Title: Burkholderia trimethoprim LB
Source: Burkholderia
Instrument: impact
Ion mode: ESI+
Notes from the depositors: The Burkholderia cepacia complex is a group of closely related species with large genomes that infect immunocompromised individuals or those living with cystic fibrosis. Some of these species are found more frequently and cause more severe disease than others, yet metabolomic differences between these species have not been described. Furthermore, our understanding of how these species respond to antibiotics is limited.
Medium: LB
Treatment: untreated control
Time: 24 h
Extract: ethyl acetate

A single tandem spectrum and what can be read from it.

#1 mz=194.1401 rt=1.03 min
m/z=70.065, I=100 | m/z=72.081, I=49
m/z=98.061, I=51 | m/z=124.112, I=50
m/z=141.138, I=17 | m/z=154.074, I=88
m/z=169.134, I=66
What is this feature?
Fragments with one fitting formula: 124.112 C8H14N+, 72.081 C4H10N+. Formula: undetermined. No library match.
